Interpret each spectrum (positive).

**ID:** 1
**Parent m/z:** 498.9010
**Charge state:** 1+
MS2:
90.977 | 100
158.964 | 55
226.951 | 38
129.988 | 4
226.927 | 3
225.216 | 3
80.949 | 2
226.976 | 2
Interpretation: Likely salt cluster ion: C7H3O10F6Na6+. Confidence 0.96. Retention time: 13.1 min.

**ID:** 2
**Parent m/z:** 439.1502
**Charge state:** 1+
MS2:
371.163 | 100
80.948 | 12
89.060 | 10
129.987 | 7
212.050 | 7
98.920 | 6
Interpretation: By mass alone: 89.060 C4H9O2+. Formula candidates: C26H24NaO5+ 0.11. Retention time: 13.2 min.

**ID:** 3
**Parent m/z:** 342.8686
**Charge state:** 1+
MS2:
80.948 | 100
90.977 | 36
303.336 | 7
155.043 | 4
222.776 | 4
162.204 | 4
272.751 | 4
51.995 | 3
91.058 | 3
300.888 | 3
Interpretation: Likely inorganic or metal-containing ion. Confidence 0.80. Retention time: 13.1 min.

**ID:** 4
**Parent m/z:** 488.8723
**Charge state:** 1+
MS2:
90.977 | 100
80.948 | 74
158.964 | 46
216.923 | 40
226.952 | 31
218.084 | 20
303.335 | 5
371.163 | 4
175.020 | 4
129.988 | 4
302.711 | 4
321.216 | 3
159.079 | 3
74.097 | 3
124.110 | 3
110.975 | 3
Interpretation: Likely inorganic or metal-containing ion. Confidence 0.80. Retention time: 13.2 min.

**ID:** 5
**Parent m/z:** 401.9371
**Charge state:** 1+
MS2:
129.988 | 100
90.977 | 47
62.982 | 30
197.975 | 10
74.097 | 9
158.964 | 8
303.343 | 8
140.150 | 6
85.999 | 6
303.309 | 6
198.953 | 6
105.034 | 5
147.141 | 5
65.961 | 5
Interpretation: Likely inorganic or metal-containing ion. Confidence 0.80. Retention time: 13.1 min.

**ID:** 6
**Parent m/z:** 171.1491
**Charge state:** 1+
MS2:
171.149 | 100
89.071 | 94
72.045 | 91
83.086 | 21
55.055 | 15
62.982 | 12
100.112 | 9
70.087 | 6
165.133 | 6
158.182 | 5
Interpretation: Likely formula C9H18N2O ([M+H]+, ion C9H19N2O+). Confidence 0.89. Retention time: 13.1 min.
Ranked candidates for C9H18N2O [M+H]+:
  3-Cyclohexyl-1,1-dimethylurea, CN(C)C(=O)NC1CCCCC1: 0.19
  not listed: 0.81
Fragment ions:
  171.149 precursor
  100.112 C6H14N+
  89.071 C3H9N2O+
  83.086 C6H11+
  72.045 C3H6NO+
  55.055 C4H7+

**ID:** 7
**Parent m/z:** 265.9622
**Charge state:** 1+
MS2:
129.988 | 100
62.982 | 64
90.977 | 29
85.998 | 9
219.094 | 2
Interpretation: Likely inorganic or metal-containing ion. Confidence 0.80. Retention time: 13.1 min.

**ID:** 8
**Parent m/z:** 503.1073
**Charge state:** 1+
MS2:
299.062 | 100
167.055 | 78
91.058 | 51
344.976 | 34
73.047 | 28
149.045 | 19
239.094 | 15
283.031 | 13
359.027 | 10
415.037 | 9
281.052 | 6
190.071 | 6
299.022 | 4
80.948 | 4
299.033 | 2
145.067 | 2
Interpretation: Likely siloxane background ion. Confidence 0.95. Retention time: 13.1 min.

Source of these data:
Source given for the study: environmental samples
Acquired on: Q Exactive
Sample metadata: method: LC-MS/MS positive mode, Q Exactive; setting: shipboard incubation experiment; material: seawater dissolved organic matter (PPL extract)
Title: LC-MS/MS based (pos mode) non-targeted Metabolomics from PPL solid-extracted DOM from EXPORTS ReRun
